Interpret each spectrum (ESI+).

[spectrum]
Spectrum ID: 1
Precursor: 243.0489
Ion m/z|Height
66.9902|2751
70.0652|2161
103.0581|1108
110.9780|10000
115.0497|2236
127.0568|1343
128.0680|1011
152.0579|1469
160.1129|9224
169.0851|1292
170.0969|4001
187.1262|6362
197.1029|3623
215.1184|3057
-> Not annotated. Retention 412 s.

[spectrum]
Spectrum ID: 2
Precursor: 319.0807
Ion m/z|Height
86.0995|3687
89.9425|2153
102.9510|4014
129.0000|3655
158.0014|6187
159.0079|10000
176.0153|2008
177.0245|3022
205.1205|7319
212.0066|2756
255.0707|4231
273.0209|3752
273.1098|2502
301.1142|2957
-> Unknown. Retention 413 s.

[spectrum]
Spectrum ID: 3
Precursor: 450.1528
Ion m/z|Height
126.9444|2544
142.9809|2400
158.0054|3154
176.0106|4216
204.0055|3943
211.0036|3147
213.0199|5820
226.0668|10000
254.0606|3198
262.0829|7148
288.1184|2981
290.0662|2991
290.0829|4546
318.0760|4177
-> Not annotated. Retention 414 s.

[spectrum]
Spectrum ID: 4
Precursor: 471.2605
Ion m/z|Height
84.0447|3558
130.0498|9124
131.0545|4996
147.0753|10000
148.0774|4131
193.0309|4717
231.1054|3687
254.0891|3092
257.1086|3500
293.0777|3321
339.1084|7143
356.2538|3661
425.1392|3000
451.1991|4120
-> Tentative composition C21H36N5O7+. The selected precursor is its M+1 isotope peak. Confidence 0.70. Retention 414 s.

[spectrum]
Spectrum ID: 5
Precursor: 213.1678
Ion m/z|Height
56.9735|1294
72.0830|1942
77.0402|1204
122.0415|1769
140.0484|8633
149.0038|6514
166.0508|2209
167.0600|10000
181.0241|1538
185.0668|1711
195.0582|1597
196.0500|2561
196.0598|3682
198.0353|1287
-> Unassigned. Retention 414 s.

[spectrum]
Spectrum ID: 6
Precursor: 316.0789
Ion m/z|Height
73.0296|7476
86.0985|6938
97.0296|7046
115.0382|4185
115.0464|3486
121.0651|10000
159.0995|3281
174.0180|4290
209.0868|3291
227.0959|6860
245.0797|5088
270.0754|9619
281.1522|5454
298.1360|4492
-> Neutral losses: CH2O2 to 270.0754. Low-mass fragments fit 97.0296 C5H5O2+, 73.0296 C3H5O2+. Ranked ion formulas (unconfirmed): C16H14NO6+ 0.33; C14H15NNaO6+ 0.08. Retention 414 s.

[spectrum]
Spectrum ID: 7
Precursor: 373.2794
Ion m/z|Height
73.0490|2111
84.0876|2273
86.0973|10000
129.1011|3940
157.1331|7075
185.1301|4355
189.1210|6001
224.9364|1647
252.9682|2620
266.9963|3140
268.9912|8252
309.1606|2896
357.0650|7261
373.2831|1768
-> Tentative composition C18H37N4O4+. The call may need more than this one scan. Much of the strong signal is not assigned to this ion. Retention 415 s.

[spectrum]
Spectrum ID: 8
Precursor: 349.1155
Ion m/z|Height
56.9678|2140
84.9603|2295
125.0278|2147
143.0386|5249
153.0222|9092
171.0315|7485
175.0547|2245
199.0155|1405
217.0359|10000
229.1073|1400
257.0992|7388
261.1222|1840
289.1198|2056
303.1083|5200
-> Ranked ion formulas (unconfirmed): C18H16F3N2O2+ 0.32. Retention 416 s.

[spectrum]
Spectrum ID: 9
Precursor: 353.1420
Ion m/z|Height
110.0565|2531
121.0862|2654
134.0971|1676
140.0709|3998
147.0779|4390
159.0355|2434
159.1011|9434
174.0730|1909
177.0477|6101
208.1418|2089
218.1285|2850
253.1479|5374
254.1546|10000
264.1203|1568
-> Low-mass fragments fit 134.0971 C9H12N+, 121.0862 C5H13O3+. Retention 417 s.

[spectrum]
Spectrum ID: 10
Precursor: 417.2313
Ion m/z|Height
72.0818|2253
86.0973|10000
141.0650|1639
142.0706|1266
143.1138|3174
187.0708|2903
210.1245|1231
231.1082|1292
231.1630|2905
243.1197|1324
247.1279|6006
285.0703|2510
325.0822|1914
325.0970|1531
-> Low-mass fragments fit 86.0973 C5H12N+, 72.0818 C4H10N+. Commonly read as 86.0973 (leucine or isoleucine immonium), though other structures fit. Retention 417 s.

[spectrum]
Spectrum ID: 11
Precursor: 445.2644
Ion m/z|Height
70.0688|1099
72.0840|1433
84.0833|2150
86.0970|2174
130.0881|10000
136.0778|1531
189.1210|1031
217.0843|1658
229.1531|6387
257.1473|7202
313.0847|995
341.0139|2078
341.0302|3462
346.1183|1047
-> Tentative composition C20H37N4O7+. The call may need more than this one scan. Retention 417 s.

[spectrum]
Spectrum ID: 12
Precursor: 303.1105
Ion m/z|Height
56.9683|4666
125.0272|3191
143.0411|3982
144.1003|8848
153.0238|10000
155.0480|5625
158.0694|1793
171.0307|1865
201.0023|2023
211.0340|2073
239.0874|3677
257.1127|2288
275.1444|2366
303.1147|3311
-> Unknown. Retention 418 s.

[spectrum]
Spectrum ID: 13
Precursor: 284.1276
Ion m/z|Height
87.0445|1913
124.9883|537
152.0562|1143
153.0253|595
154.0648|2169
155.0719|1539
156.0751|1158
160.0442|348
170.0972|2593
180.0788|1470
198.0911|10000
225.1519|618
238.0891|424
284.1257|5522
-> Low-mass fragments fit 170.0972 C12H12N+, 87.0445 C4H7O2+. Retention 419 s.

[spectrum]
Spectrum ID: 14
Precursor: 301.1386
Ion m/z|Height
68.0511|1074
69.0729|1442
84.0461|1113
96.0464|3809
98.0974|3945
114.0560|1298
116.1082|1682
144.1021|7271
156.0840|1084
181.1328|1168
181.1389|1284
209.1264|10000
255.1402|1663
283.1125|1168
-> C13H21N2O6+; most likely C13H20N2O6 as [M+H]+. No structure assigned. Retention 419 s.

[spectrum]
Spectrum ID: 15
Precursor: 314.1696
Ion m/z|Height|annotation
84.0447|5000|C4H6NO+
86.0975|10000|C5H12N+
98.0648|1190|
110.0610|980|C6H8NO+
127.0871|903|C6H11N2O+
132.0993|7402|
155.0811|7017|C7H11N2O2+
157.1313|1255|
164.0657|855|C4H10N3O4+
203.1392|856|C9H19N2O3+
225.1533|1903|
250.1010|1267|
268.1030|874|
281.0616|895|
-> C14H24N3O5+; most likely C14H23N3O5 as [M+H]+. No structure assigned. Confidence 0.80. Retention 419 s.

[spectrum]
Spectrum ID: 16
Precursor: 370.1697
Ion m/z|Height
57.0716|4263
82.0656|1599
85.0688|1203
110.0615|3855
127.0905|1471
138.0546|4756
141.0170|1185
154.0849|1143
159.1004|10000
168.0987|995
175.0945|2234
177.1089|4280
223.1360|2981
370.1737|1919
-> Tentative composition C14H28NO10+. A better scan would help confirm this. Retention 419 s.

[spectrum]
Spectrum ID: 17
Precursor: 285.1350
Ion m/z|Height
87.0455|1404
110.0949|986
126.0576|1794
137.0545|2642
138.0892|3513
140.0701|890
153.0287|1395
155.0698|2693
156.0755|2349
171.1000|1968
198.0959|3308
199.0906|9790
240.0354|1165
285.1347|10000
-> No annotation. Retention 420 s.

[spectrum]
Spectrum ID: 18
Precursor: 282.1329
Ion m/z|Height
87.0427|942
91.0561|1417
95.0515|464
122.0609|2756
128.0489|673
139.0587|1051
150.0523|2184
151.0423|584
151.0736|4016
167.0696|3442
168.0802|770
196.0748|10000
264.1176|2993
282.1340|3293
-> Low-mass fragments fit 122.0609 C7H8NO+. Retention 421 s.

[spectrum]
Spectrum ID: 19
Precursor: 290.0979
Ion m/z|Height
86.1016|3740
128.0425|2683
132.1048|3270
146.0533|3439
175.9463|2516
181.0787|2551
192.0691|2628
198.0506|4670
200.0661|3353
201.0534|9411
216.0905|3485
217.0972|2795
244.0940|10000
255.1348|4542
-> Neutral losses: CH2O2 to 244.0940. Retention 421 s.

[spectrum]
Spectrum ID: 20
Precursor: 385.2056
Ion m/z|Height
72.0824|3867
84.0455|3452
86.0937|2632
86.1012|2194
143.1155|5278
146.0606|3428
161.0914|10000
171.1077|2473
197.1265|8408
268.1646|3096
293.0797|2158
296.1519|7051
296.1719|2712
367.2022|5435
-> Tentative composition C17H29N4O6+. Another ion of the same compound would help confirm this. Retention 422 s.

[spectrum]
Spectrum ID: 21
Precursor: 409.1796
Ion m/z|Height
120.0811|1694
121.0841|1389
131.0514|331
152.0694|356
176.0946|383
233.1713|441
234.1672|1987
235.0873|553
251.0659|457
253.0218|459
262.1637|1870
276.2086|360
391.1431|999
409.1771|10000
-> Low-mass fragments fit 120.0811 C8H10N+. Commonly read as 120.0811 (phenylalanine immonium), though other structures fit. Retention 422 s.

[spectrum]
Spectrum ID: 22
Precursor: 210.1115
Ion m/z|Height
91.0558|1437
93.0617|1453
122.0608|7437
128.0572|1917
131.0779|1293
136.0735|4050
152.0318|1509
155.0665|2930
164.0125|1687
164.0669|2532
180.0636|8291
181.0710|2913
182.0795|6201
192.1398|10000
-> C11H16NO3+; most likely C11H15NO3 as [M+H]+. No structure assigned. Much of the strong signal is not assigned to this ion. Retention 423 s.

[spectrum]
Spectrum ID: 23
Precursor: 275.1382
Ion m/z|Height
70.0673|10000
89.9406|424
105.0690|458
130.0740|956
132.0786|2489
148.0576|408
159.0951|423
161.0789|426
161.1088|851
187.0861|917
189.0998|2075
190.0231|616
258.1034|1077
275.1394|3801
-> Tentative composition C15H19N2O3+. Much of the strong signal is not assigned to this ion. Retention 425 s.

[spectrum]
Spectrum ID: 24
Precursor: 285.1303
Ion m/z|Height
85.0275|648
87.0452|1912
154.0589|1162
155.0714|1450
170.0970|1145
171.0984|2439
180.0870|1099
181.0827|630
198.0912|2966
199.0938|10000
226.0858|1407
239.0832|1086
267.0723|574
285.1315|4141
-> Composition C17H18NO3+; not identified further. The selected precursor is its M+1 isotope peak. Retention 425 s.

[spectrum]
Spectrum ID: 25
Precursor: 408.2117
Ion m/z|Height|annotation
84.0833|381|
86.0971|3223|C5H12N+
103.0529|310|
120.0806|10000|C8H10N+
126.0932|348|
130.0565|980|
148.0616|1888|C5H10NO4+
156.0807|346|
195.1123|310|
197.1300|1129|C10H17N2O2+
233.1648|7275|C14H21N2O+
261.1483|2766|C16H21O3+
261.1630|2003|
408.2065|2184|
-> C20H30N3O6+; most likely C20H29N3O6 as [M+H]+. No structure assigned. Likely class: Polypeptides. Confidence 0.95. Retention 425 s.
Candidates for C20H29N3O6 [M+H]+, with the chance of each: 28% Leu-Phe-Glu, CC(C)CC(N)C(=O)NC(Cc1ccccc1)C(=O)NC(CCC(=O)O)C(=O)O | 17% Ile-Phe-Glu, CCC(C)C(N)C(=O)NC(Cc1ccccc1)C(=O)NC(CCC(=O)O)C(=O)O | 55% none of these

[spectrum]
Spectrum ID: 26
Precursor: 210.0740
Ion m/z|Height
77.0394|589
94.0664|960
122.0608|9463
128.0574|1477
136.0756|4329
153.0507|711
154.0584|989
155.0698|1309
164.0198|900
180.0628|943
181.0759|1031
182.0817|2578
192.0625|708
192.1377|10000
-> Tentative composition C13H9N2O+. The selected precursor is its M+1 isotope peak. Retention 426 s.

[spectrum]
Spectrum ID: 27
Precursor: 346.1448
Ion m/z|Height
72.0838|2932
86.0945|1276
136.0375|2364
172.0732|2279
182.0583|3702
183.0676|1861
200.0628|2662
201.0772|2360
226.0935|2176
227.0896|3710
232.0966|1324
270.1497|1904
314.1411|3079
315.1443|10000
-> Tentative composition C18H21N2O5+. The selected precursor is its M+1 isotope peak. Confidence 0.66. Retention 426 s.

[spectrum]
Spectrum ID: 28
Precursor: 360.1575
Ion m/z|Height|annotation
70.0680|3267|
72.0827|7061|
84.0475|3098|
104.0517|2610|
120.0841|3967|C5H14NS+
133.0328|2871|C5H9O2S+
144.1019|10000|C7H14NO2+
150.0574|3860|C5H12NO2S+
155.1125|2632|
183.1081|7310|
192.1017|3765|C11H14NO2+
217.1462|3113|C14H19NO+•
243.1417|2705|C13H23O2S+
245.1273|2362|C14H17N2O2+
-> Tentative composition C15H26N3O5S+. Confidence 0.58. Retention 426 s.

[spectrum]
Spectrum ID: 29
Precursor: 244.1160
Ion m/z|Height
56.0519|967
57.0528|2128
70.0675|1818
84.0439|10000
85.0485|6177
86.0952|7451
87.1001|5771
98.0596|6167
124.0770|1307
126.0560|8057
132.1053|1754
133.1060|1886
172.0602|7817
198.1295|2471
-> Neutral losses: C6H10O4 to 98.0596. Low-mass fragments fit 84.0439 C4H6NO+. Commonly read as 84.0439 (glutamate or glutamine fragment), though other structures fit. Ranked ion formulas (unconfirmed): C11H18NO5+ 0.18. Retention 427 s.

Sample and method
Source given for the study: vinegar
Mass spectrometer: Agilent 5977B,  TripleTOF5600
Sample metadata: material: commercial vinegar
Study: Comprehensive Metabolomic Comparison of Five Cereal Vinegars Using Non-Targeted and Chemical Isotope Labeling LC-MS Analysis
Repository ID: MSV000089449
